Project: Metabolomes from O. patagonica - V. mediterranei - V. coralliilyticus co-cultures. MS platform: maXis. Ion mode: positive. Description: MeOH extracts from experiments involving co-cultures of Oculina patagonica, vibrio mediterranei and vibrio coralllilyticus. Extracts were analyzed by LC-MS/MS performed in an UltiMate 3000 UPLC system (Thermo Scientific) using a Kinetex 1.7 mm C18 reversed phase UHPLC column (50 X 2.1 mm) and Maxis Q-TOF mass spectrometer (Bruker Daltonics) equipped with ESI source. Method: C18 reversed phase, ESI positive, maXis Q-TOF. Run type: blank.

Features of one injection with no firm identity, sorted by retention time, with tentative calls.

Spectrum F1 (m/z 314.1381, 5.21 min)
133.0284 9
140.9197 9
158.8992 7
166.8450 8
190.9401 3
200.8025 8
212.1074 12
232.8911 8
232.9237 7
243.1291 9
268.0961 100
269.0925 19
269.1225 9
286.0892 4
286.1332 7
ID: [M+H]+ of C18H19NO4, probably Coumarin 314, CCOC(=O)c1cc2cc3c4c(c2oc1=O)CCCN4CCC3.
Chance of each structure for C18H19NO4 [M+H]+: Coumarin 314, CCOC(=O)c1cc2cc3c4c(c2oc1=O)CCCN4CCC3 0.84 | not listed 0.16
Peak assignments: 133.0284 C8H5O2+ | 212.1074 C14H14NO+ | 268.0961 C16H14NO3+ (loss of C2H6O)

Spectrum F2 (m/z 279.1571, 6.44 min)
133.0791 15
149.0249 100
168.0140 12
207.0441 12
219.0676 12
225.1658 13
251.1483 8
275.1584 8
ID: The ion is C16H23O4+. This scan alone may not settle the call. Some main peaks are unassigned, so the spectrum may be mixed.

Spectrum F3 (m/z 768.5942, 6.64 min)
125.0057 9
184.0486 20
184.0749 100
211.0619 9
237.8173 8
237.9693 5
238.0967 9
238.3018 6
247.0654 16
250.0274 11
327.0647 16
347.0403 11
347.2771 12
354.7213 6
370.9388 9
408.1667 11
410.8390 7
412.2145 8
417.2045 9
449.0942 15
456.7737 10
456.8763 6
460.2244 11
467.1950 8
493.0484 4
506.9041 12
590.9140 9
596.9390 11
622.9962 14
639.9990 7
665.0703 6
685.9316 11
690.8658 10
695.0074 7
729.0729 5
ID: Tentative composition C44H83NO7P+. This scan alone may not settle the call.

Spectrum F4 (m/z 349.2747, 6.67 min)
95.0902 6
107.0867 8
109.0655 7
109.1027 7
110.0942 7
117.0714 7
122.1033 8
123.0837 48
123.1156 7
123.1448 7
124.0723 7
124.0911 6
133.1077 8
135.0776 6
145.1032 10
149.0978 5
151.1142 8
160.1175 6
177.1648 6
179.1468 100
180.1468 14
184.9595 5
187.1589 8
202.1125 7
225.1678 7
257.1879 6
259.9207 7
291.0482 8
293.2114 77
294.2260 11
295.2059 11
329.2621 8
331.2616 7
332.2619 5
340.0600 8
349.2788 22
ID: The ion is C22H37O3+. This scan alone may not settle the call. Some main peaks are unassigned, so the spectrum may be mixed.

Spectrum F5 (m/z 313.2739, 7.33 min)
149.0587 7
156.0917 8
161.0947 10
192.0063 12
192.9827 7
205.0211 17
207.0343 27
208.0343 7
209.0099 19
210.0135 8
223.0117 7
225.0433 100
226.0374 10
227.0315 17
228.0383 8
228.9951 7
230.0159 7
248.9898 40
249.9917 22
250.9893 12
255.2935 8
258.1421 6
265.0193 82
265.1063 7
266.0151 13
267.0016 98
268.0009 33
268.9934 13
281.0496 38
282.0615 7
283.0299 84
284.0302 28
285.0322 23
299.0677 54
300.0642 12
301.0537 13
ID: Likely siloxane background ion.

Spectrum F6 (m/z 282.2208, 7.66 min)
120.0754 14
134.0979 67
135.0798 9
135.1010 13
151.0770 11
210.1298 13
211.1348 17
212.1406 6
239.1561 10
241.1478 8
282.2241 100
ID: Tentatively DBDPA, CC(C)(C)c1ccc(Nc2ccc(C(C)(C)C)cc2)cc1 (C20H27N, [M+H]+). This scan alone may not settle the call.
Chance of each structure for C20H27N [M+H]+: DBDPA, CC(C)(C)c1ccc(Nc2ccc(C(C)(C)C)cc2)cc1 0.67 | not listed 0.33
Peak assignments: 134.0979 C9H12N+ | 282.2241 C20H28N+ precursor

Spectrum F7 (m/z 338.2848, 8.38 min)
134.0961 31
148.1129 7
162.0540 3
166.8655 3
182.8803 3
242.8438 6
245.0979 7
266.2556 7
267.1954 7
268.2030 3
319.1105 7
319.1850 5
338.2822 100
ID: Low-mass fragments fit 148.1129 C10H14N+. Tentative formulas, best first: C24H36N+, score 0.15. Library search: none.

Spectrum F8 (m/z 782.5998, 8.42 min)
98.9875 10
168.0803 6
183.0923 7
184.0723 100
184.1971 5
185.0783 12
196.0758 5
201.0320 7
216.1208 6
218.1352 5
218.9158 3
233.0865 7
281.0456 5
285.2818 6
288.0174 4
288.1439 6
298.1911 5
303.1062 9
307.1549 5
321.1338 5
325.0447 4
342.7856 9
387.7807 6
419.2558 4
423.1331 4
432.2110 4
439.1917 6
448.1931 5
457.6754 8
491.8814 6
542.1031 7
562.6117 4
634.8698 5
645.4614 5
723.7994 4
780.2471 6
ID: Tentative composition C45H85NO7P+. This scan alone may not settle the call.
Peak assignments: 168.0803 C12H10N+ | 184.0723 C5H15NO4P+ | 196.0758 C13H10NO+

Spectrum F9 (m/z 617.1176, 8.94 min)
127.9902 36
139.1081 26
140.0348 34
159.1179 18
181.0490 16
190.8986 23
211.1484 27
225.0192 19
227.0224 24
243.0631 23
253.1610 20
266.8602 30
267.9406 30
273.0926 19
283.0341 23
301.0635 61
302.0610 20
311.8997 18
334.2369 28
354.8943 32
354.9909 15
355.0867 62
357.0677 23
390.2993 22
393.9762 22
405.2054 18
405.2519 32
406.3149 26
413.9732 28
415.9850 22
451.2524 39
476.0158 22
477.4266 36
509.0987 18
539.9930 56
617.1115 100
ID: Low-mass fragments fit 159.1179 C12H15+, 140.0348 C6H6NO3+. No formula scored well. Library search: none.

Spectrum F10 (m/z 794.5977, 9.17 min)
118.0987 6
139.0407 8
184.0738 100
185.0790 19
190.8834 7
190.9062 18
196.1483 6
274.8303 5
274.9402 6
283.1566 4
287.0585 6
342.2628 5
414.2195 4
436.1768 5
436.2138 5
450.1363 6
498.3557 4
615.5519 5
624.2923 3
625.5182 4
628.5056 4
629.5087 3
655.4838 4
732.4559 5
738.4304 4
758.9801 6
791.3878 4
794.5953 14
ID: Tentative composition C46H85NO7P+. This scan alone may not settle the call.
Peak assignments: 184.0738 C5H15NO4P+ | 342.2628 C19H36NO4+ | 498.3557 C24H53NO7P+

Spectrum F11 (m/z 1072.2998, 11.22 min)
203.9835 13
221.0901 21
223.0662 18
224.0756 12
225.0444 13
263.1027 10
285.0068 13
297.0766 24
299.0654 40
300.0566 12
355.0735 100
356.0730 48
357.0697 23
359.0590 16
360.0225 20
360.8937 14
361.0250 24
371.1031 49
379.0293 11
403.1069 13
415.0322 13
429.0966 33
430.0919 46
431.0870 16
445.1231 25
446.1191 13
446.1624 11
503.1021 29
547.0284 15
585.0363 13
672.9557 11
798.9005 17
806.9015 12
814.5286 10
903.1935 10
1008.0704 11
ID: Likely siloxane background ion. This scan alone may not settle the call.

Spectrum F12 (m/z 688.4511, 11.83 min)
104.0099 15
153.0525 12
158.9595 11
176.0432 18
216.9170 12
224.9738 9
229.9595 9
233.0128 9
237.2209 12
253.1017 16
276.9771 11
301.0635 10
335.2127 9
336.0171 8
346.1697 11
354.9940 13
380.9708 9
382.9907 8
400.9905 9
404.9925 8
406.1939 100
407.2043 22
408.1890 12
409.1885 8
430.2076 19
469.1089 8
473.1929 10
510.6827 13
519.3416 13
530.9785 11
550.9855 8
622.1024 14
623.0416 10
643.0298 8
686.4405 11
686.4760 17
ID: Tentative formulas, best first: C34H68NNaO9P+, score 0.10. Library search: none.
